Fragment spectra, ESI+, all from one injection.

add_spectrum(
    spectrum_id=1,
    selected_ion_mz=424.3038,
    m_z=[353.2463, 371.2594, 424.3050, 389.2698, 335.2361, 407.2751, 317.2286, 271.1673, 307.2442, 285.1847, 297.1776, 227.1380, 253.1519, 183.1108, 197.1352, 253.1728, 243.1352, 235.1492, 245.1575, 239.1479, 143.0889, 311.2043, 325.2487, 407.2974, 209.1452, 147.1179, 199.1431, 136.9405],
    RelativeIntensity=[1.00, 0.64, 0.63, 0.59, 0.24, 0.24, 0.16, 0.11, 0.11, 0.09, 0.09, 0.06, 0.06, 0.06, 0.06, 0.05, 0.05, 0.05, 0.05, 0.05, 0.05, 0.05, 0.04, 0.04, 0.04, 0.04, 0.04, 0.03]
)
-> Tentatively 7-Ketodeoxycholic acid, CC(CCC(=O)O)C1CCC2C3C(=O)CC4CC(O)CCC4(C)C3CC(O)C12C (C24H38O5, [M+NH4]+). It comes off at 28 s.
Structure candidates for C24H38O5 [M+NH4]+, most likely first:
- 7-Ketodeoxycholic acid, CC(CCC(=O)O)C1CCC2C3C(=O)CC4CC(O)CCC4(C)C3CC(O)C12C, p=0.61
- other, p=0.39
Peak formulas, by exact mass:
- 307.2442: C23H31+ loss of CH11NO5
- 335.2361: C24H31O+ loss of H11NO4
- 353.2463: C24H33O2+ loss of H9NO3
- 371.2594: C24H35O3+ loss of 2 H2O + NH3
- 389.2698: C24H37O4+ loss of H2O + NH3
- 424.3050: precursor

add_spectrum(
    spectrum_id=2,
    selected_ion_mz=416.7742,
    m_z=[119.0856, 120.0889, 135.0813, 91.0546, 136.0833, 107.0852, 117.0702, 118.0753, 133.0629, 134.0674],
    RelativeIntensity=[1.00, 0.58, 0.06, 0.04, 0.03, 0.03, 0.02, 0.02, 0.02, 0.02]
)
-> Low-mass fragments fit 135.0813 C9H11O+, 119.0856 C9H11+. It comes off at 40 s.

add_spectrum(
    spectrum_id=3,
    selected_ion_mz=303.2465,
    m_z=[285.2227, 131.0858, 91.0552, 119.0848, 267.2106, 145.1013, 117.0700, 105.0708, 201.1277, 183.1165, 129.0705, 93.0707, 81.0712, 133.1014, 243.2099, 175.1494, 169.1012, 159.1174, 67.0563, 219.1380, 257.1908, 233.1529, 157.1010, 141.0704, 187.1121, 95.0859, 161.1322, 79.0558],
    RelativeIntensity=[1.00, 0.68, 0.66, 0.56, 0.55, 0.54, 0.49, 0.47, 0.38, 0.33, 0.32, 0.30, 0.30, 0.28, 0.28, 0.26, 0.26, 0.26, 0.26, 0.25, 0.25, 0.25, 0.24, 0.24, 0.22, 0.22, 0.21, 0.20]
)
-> Low-mass fragments fit 95.0859 C7H11+, 93.0707 C7H9+, 91.0552 C7H7+. Commonly read as 91.0552 (benzyl or tropylium), though other structures fit. It comes off at 45 s.

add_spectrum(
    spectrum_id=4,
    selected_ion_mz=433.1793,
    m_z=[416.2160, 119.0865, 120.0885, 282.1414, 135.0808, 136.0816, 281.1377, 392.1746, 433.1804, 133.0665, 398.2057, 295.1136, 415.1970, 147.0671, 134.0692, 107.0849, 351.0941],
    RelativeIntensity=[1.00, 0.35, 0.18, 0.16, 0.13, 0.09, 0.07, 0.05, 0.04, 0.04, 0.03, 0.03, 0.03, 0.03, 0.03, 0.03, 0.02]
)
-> Low-mass fragments fit 135.0808 C9H11O+, 119.0865 C9H11+. It comes off at 61 s.

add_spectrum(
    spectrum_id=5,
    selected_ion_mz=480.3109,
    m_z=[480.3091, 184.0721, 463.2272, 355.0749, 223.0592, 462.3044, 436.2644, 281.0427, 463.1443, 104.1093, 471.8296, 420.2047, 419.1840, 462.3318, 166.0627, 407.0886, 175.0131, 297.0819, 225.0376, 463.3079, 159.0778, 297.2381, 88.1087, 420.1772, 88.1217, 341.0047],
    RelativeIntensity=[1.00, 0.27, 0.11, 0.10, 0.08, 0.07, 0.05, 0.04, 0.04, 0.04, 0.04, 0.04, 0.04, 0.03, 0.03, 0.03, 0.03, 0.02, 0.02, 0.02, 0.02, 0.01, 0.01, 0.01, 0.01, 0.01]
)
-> Ion formula probably C23H47NO7P+. This scan alone may not settle the call. It comes off at 68 s.

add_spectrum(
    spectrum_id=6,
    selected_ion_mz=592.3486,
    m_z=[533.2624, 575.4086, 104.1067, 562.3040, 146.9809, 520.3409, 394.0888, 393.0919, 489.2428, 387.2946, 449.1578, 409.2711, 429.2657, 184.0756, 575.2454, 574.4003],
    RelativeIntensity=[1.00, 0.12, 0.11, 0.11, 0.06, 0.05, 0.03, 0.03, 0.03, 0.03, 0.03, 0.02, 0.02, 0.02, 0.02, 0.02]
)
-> Tentative formulas, best first: C32H50NO9+ 0.33. Low-mass fragments fit 104.1067 C5H14NO+. It comes off at 84 s.

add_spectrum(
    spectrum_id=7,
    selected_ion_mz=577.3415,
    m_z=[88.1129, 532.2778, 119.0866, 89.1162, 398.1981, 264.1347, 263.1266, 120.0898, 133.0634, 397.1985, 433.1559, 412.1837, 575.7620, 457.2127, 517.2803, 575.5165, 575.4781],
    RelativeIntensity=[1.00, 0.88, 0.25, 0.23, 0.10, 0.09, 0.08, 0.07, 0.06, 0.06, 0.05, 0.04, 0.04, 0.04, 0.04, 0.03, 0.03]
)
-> Low-mass fragments fit 119.0866 C9H11+, 88.1129 C5H14N+. It comes off at 127 s.

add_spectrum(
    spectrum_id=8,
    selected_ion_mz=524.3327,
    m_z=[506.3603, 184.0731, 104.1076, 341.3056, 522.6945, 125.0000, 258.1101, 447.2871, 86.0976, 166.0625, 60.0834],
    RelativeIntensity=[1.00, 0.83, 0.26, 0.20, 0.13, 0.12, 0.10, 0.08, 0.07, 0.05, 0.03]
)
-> Likely formula C25H50NO8P ([M+H]+, ion C25H51NO8P+). It comes off at 140 s.
Peak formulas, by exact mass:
- 104.1076: C5H14NO+
- 125.0000: C2H6O4P+
- 166.0625: C5H13NO3P+
- 184.0731: C5H15NO4P+
- 258.1101: C8H21NO6P+
- 341.3056: C21H41O3+ loss of C4H10NO5P
- 447.2871: C23H44O6P+ loss of C2H7NO2

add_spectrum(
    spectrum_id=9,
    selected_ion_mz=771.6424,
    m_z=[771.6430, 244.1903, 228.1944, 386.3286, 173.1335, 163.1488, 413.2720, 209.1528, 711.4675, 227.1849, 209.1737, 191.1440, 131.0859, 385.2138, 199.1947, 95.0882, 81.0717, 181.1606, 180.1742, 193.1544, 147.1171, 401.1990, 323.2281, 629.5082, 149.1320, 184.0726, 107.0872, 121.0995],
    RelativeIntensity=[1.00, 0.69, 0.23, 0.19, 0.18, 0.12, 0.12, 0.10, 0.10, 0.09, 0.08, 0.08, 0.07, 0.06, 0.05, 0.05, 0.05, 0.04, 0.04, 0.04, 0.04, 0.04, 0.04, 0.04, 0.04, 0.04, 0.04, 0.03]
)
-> Low-mass fragments fit 173.1335 C13H17+, 163.1488 C12H19+, 149.1320 C11H17+, 147.1171 C11H15+, 131.0859 C10H11+. It comes off at 186 s.

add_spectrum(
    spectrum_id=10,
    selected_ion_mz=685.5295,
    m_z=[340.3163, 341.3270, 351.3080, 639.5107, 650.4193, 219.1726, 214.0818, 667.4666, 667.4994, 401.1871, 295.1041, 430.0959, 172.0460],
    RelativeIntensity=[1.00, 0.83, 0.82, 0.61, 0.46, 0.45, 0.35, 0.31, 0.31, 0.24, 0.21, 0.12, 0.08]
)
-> Ion formula probably C37H73N4O5S+. It comes off at 194 s.
Structure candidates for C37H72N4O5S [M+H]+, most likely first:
- Trodusquemine, CC(C)C(CCC(C)C1CCC2C3C(O)CC4CC(NCCCNCCCCNCCCN)CCC4(C)C3CCC12C)OS(=O)(=O)O, p=0.39
- other, p=0.61
Peak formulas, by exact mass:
- 214.0818: C8H12N3O4+
- 219.1726: C13H21N3+•
- 341.3270: C19H41N4O+
- 351.3080: C23H43S+
- 667.4994: C37H69N3O5S+•

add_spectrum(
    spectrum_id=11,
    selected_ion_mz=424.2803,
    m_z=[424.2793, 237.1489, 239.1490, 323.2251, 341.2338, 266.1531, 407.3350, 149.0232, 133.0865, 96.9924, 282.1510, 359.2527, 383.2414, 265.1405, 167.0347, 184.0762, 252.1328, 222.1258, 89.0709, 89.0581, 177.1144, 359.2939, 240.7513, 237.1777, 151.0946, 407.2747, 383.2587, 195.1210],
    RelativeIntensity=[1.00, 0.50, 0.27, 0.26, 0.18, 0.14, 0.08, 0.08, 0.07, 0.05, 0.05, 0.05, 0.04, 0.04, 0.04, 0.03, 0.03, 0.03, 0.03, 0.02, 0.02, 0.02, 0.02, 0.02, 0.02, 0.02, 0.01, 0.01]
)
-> Tentative formulas, best first: C22H38N3O5+ 0.18. Low-mass fragments fit 133.0865 C6H13O3+, 89.0709 C3H9N2O+. It comes off at 199 s.

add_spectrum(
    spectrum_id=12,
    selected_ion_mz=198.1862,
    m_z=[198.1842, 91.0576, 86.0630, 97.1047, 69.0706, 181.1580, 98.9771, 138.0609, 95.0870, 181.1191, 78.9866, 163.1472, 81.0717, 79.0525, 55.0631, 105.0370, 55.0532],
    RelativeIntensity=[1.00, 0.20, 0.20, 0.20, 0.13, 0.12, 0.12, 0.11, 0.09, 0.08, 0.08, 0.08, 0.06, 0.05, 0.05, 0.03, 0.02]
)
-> Ion formula probably C12H24NO+. This spectrum alone may not be enough to confirm it. It comes off at 200 s.

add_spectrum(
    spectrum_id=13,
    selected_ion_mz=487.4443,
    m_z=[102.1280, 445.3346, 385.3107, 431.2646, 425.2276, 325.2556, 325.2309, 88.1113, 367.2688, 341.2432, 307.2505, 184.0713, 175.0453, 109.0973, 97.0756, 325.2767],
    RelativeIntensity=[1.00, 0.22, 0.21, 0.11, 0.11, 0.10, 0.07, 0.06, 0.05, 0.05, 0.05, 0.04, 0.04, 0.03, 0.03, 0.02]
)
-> Low-mass fragments fit 102.1280 C6H16N+, 88.1113 C5H14N+. It comes off at 201 s.

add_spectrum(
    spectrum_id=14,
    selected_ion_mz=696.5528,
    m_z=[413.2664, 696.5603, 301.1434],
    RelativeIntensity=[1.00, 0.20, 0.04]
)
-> Ion formula probably C42H75NNaO5+. It comes off at 212 s.
Peak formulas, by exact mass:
- 413.2664: C24H38NaO4+
- 696.5603: precursor

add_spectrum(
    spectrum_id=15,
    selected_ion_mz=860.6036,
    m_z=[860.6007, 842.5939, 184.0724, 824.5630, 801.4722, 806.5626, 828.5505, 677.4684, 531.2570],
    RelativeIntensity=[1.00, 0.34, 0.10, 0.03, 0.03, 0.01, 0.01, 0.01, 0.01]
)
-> Ion formula probably C46H87NO11P+. It comes off at 215 s.
Peak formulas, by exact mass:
- 184.0724: C9H12O4+•
- 842.5939: C46H85NO10P+ loss of H2O
- 860.6007: precursor

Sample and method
Source: Rattus norvegicus
Run details: genotype: high capacity runner; feeding state: Fast; treatment: ad libitum feeding; time: 52 weeks of diet; material: plasma; method: reversed phase LC-QTOF
Study: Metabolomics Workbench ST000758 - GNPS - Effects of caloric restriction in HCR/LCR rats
